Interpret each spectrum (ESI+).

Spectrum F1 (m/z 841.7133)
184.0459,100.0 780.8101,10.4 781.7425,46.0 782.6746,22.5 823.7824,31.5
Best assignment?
Tentative composition C49H98N2O6P+. This scan alone may not settle the call. Some main peaks are unassigned, so the spectrum may be mixed. Observed at 24.2 min.

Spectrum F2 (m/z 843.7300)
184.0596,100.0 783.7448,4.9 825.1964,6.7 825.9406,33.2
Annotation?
Tentative composition C49H100N2O6P+. This scan alone may not settle the call. Observed at 25.1 min.

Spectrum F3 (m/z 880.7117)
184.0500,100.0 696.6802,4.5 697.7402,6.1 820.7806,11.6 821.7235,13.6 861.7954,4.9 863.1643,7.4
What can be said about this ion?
Tentative composition C52H99NO7P+. This scan alone may not settle the call. Observed at 24.3 min.

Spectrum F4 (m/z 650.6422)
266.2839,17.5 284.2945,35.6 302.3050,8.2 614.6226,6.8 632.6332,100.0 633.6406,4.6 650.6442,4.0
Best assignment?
Tentatively the lipid Cer 42:1;O2 (C42H83NO3, [M+H]+). Observed at 24.8 min.
Peaks:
- m/z 266.2839 C18H36N+
- m/z 284.2945 C18H38NO+
- m/z 302.3050 C18H40NO2+
- m/z 614.6226 C42H80NO+
- m/z 632.6332 C42H82NO2+
- m/z 650.6442 precursor

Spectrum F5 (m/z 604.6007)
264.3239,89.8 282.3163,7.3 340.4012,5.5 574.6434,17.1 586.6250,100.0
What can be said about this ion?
Tentative composition C40H78NO2+. This scan alone may not settle the call. Some main peaks are unassigned, so the spectrum may be mixed. Observed at 24.5 min.

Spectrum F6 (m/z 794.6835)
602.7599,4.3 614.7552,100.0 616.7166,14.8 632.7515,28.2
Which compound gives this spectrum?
Ion formula C48H92NO7+; adduct and structure open. This scan alone may not settle the call. Some main peaks are unassigned, so the spectrum may be mixed. Observed at 24.5 min.

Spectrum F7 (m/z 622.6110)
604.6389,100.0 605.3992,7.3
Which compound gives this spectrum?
Ion formula C40H80NO3+; adduct and structure open. This scan alone may not settle the call. Some main peaks are unassigned, so the spectrum may be mixed. Observed at 24.6 min.

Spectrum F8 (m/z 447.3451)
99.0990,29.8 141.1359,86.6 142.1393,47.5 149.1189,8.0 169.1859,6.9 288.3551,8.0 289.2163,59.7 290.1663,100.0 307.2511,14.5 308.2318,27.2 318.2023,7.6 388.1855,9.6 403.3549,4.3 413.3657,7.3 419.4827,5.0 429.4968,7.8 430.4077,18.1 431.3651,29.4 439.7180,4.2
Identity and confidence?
Tentative composition C28H47O4+. Some main peaks are unassigned, so the spectrum may be mixed. Observed at 24.4 min.

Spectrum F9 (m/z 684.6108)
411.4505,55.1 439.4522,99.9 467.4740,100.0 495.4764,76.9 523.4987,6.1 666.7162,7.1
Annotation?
Tentative composition C41H82NO6+. Observed at 25.3 min.

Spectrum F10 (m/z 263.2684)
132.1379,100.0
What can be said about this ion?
Tentative composition C14H35N2O2+. Observed at 24.7 min.
Peaks:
- m/z 132.1379 C7H18NO+

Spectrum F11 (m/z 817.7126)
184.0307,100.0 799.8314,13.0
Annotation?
Tentative composition C47H98N2O6P+. Another ion of the same compound would help confirm this. Observed at 24.6 min.

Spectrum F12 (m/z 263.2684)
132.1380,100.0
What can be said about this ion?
Tentative composition C14H35N2O2+. Observed at 25.3 min.
Peaks:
- m/z 132.1380 C7H18NO+

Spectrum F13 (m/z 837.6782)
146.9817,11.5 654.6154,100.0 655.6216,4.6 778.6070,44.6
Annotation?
Probably SM 42:1;O2, C47H95N2O6P, as [M+Na]+. Observed at 24.3 min.
Peaks:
- m/z 146.9817 C2H5NaO4P+
- m/z 778.6070 C44H86NNaO6P+

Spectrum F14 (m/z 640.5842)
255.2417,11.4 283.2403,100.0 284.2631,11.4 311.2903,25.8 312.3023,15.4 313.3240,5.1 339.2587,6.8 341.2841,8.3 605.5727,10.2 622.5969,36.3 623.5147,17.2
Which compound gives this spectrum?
Tentative composition C39H78NO5+. This scan alone may not settle the call. Observed at 24.4 min.
Peaks:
- m/z 283.2403 C21H31+
- m/z 341.2841 C24H37O+

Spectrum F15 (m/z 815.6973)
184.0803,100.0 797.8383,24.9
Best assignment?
Ion formula C47H96N2O6P+; adduct and structure open. Observed at 24.5 min.

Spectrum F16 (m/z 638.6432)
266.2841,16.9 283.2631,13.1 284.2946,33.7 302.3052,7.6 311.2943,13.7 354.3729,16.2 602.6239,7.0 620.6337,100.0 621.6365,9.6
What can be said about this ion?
Probably Cer 41:0;O2, C41H83NO3, as [M+H]+. Observed at 25.2 min.
Peaks:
- m/z 266.2841 C18H36N+
- m/z 283.2631 C18H35O2+
- m/z 284.2946 C18H38NO+
- m/z 302.3052 C18H40NO2+
- m/z 311.2943 C20H39O2+
- m/z 354.3729 C23H48NO+
- m/z 602.6239 C41H80NO+
- m/z 620.6337 C41H82NO2+

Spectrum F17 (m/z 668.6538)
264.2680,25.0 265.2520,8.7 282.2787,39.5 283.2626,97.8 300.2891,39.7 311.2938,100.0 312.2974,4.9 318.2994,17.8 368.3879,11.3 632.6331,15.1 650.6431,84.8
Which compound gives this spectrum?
Probably Cer 42:0;O3, C42H85NO4, as [M+H]+. Observed at 24.9 min.
Peaks:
- m/z 264.2680 C18H34N+
- m/z 265.2520 C18H33O+
- m/z 282.2787 C18H36NO+
- m/z 283.2626 C18H35O2+
- m/z 300.2891 C18H38NO2+
- m/z 311.2938 C20H39O2+
- m/z 318.2994 C18H40NO3+
- m/z 368.3879 C24H50NO+
- m/z 632.6331 C42H82NO2+
- m/z 650.6431 C42H84NO3+

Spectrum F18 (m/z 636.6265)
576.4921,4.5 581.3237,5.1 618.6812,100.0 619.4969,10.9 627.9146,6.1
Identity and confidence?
Reads as inorganic or metal-containing ion. Observed at 25.0 min.

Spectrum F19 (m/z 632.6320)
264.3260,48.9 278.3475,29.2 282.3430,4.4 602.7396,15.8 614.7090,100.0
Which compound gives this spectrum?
Tentative composition C42H82NO2+. This scan alone may not settle the call. Some main peaks are unassigned, so the spectrum may be mixed. Observed at 25.2 min.

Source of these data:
Organism: Homo sapiens
Instrument: LTQ Velos ETD
Preparation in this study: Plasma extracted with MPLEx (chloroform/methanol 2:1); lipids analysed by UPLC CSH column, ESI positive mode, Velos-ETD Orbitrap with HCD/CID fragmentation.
Material: blood plasma
Method: LC-MS/MS lipidomics, positive mode
Study: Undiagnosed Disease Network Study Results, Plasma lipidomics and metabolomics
